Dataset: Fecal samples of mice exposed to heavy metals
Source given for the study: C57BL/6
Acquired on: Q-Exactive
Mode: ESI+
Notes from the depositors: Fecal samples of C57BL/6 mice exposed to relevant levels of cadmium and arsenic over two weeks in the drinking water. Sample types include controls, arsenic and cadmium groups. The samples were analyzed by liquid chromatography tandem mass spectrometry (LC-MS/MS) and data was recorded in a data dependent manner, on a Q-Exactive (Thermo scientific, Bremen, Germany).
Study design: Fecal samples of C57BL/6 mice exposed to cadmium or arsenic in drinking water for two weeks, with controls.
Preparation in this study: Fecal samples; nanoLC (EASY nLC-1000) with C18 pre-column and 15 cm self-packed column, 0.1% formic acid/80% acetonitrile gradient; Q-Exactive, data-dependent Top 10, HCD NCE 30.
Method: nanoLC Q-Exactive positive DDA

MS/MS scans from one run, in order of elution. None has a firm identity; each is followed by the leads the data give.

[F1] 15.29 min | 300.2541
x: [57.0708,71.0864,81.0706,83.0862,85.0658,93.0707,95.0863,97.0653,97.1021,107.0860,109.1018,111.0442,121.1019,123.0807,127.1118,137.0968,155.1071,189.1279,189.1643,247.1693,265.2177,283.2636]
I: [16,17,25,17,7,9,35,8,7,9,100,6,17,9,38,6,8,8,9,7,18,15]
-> Ion C17H34NO3+, likely [M+NH4]+ of C17H30O3; structure open. (p = 0.86).
Annotated peaks: 57.0708: C4H9+; 71.0864: C5H11+; 81.0706: C6H9+; 83.0862: C6H11+; 85.0658: C5H9O+; 93.0707: C7H9+; 95.0863: C7H11+; 97.0653: C6H9O+; 97.1021: C7H13+; 107.0860: C8H11+; 109.1018: C8H13+; 111.0442: C6H7O2+; 121.1019: C9H13+; 127.1118: C8H15O+; 137.0968: C9H13O+; 155.1071: C9H15O2+; 189.1643: C14H21+; 265.2177: C17H29O2+ (H2O + NH3 lost)

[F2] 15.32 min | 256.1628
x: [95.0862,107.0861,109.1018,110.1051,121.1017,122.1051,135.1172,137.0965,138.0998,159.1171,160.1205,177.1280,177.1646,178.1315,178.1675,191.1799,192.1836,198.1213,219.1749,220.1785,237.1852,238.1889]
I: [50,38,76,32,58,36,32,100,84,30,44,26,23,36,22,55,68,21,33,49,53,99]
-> Best ion formula, uncertain: C14H23O4+. The selected precursor is its M+1 isotope peak.

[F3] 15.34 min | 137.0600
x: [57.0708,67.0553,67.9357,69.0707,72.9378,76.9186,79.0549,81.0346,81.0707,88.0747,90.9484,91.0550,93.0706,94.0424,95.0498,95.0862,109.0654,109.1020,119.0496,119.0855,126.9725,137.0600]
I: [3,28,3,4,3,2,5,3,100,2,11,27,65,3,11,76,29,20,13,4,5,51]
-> Ion C8H9O2+, likely [M+H]+ of C8H8O2; structure open. (p = 0.80).
Annotated peaks: 67.0553: C5H7+ (C3H2O2 lost); 79.0549: C6H7+ (C2H2O2 lost); 81.0707: C6H9+ (C2O2 lost); 91.0550: C7H7+ (CH2O2 lost); 93.0706: C7H9+ (CO2 lost); 95.0498: C6H7O+ (C2H2O lost); 109.0654: C7H9O+ (CO lost); 119.0496: C8H7O+ (H2O lost); 137.0600: precursor

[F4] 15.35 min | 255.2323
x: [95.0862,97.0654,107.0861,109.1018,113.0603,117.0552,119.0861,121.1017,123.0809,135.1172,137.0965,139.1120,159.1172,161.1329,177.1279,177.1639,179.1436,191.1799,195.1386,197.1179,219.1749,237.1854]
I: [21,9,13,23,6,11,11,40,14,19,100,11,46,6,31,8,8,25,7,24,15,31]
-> Ion C16H31O2+, likely [M+H]+ of C16H30O2; structure open. (p = 0.83).
Annotated peaks: 95.0862: C7H11+; 97.0654: C6H9O+; 107.0861: C8H11+; 109.1018: C8H13+; 113.0603: C6H9O2+; 119.0861: C9H11+; 121.1017: C9H13+; 135.1172: C10H15+; 137.0965: C9H13O+; 139.1120: C9H15O+; 191.1799: C14H23+ (C2H8O2 lost)

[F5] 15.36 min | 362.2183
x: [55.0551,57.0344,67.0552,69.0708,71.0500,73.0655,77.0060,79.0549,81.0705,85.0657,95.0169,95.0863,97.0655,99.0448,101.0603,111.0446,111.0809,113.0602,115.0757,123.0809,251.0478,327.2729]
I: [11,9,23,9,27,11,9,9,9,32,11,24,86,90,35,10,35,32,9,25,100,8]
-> Best ion formula, uncertain: C17H32NO7+. (p = 0.63).
Ranked candidates for C17H28O7 [M+NH4]+: Monic acid A, CC(=CC(=O)O)CC1OCC(CC2OC2C(C)C(C)O)C(O)C1O, p=18%; CC(=CC(=O)O)CC1OCC(C2OC2CC(C)C(C)O)C(O)C1O, p=3%; something else, p=79%
Annotated peaks: 55.0551: C4H7+; 57.0344: C3H5O+; 67.0552: C5H7+; 69.0708: C5H9+; 71.0500: C4H7O+; 73.0655: C4H9O+; 79.0549: C6H7+; 81.0705: C6H9+; 85.0657: C5H9O+; 95.0863: C7H11+; 97.0655: C6H9O+; 99.0448: C5H7O2+; 101.0603: C5H9O2+; 111.0446: C6H7O2+; 111.0809: C7H11O+; 113.0602: C6H9O2+; 115.0757: C6H11O2+

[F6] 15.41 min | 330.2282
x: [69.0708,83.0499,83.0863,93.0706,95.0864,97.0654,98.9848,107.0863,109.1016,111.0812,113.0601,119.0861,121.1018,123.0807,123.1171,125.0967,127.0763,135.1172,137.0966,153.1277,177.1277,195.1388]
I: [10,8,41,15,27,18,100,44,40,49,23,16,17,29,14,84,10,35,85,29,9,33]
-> Ion C17H32NO5+, likely [M+NH4]+ of C17H28O5; structure open. (p = 0.94).
Annotated peaks: 69.0708: C5H9+; 83.0499: C5H7O+; 83.0863: C6H11+; 93.0706: C7H9+; 95.0864: C7H11+; 97.0654: C6H9O+; 107.0863: C8H11+; 109.1016: C8H13+; 111.0812: C7H11O+; 113.0601: C6H9O2+; 119.0861: C9H11+; 121.1018: C9H13+; 123.1171: C9H15+; 125.0967: C8H13O+; 127.0763: C7H11O2+; 135.1172: C10H15+; 137.0966: C9H13O+; 153.1277: C10H17O+; 177.1277: C12H17O+; 195.1388: C12H19O2+

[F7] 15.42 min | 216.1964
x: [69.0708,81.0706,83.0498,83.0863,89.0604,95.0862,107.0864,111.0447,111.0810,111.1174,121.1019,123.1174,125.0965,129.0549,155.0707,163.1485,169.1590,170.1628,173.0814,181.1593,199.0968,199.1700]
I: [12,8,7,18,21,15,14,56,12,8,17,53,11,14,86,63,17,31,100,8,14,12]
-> Ion C12H26NO2+, likely [M+NH4]+ of C12H22O2; structure open.

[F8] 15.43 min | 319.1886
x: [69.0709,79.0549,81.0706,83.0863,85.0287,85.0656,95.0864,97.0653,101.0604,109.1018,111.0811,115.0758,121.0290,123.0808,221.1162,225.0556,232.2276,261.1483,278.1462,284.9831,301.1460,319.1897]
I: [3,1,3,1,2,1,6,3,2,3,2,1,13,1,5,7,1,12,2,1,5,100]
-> Ion C17H28NaO4+, likely [M+Na]+ of C17H28O4; structure open. (p = 0.71).
Annotated peaks: 69.0709: C5H9+; 79.0549: C6H7+; 81.0706: C6H9+; 83.0863: C6H11+; 85.0287: C4H5O2+; 85.0656: C5H9O+; 95.0864: C7H11+; 97.0653: C6H9O+; 101.0604: C5H9O2+; 109.1018: C8H13+; 111.0811: C7H11O+; 115.0758: C6H11O2+; 121.0290: C7H5O2+; 221.1162: C11H18NaO3+ (C6H10O lost); 261.1483: C14H22NaO3+ (C3H6O lost); 319.1897: precursor

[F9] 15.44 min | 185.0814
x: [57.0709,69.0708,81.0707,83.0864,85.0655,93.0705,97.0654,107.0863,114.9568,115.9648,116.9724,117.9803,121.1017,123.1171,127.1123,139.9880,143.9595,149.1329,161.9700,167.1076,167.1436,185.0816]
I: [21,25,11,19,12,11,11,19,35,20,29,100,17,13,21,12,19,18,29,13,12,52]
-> Best ion formula, uncertain: C9H13O4+. Some main peaks are unassigned, so the spectrum may be mixed.

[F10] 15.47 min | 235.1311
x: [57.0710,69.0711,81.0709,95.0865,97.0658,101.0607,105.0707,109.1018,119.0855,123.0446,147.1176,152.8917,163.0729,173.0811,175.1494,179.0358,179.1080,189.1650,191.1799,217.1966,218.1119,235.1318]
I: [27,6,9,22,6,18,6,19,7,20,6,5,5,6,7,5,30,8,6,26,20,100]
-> Best ion formula, uncertain: C12H20NaO3+. (p = 0.51).
Annotated peaks: 57.0710: C4H9+; 69.0711: C5H9+; 81.0709: C6H9+; 95.0865: C7H11+; 97.0658: C6H9O+; 101.0607: C5H9O2+; 105.0707: C8H9+; 109.1018: C8H13+; 119.0855: C9H11+; 123.0446: C7H7O2+; 147.1176: C11H15+ (CH5NaO3 lost); 179.1080: C11H15O2+ (CH5NaO lost); 235.1318: precursor

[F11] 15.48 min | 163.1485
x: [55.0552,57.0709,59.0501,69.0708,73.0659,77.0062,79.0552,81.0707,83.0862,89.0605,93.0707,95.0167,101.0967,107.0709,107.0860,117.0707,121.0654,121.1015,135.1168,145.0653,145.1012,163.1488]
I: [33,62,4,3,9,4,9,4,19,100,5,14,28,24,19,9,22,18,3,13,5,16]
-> Best ion formula, uncertain: C12H19+. Possibly formed in the source.

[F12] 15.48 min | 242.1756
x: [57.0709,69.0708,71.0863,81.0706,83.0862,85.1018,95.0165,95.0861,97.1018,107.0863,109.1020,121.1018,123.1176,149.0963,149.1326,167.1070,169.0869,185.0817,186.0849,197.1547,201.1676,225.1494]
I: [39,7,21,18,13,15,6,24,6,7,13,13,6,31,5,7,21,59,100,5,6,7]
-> Ion C13H24NO3+, likely [M+NH4]+ of C13H20O3; structure open. (p = 0.91).
Annotated peaks: 57.0709: C4H9+; 69.0708: C5H9+; 71.0863: C5H11+; 81.0706: C6H9+; 83.0862: C6H11+; 85.1018: C6H13+; 95.0861: C7H11+; 97.1018: C7H13+; 107.0863: C8H11+; 109.1020: C8H13+; 121.1018: C9H13+; 123.1176: C9H15+; 149.0963: C10H13O+ (C3H11NO2 lost); 149.1326: C11H17+ (C2H7NO3 lost); 167.1070: C10H15O2+ (C3H9NO lost); 169.0869: C9H13O3+ (C4H11N lost); 197.1547: C12H21O2+ (CH3NO lost); 225.1494: C13H21O3+ (NH3 lost)

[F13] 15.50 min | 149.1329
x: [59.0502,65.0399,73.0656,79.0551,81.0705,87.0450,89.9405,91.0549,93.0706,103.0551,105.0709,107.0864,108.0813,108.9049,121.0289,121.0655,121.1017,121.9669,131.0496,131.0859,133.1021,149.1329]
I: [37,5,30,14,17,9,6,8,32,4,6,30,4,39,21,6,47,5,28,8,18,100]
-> Ion formula C11H17+; adduct and structure open.

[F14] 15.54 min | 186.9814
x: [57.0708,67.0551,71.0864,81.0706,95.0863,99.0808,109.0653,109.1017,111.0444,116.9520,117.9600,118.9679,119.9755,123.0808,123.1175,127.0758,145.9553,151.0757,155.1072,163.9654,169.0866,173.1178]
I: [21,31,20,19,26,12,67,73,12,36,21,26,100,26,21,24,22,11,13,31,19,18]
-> No confident formula. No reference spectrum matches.

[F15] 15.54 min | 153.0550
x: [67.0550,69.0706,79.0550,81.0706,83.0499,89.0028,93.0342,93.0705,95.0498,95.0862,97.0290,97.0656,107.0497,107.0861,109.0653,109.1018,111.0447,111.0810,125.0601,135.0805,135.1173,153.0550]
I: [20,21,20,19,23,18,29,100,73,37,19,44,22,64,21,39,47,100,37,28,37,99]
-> Ion formula C8H9O3+; adduct and structure open. (p = 1.00).
Annotated peaks: 67.0550: C5H7+ (C3H2O3 lost); 69.0706: C5H9+ (C3O3 lost); 79.0550: C6H7+ (C2H2O3 lost); 81.0706: C6H9+ (C2O3 lost); 83.0499: C5H7O+ (C3H2O2 lost); 93.0342: C6H5O+ (C2H4O2 lost); 95.0498: C6H7O+ (C2H2O2 lost); 97.0290: C5H5O2+ (C3H4O lost); 97.0656: C6H9O+ (C2O2 lost); 107.0497: C7H7O+ (CH2O2 lost); 109.0653: C7H9O+ (CO2 lost); 111.0447: C6H7O2+ (C2H2O lost); 125.0601: C7H9O2+ (CO lost); 153.0550: precursor
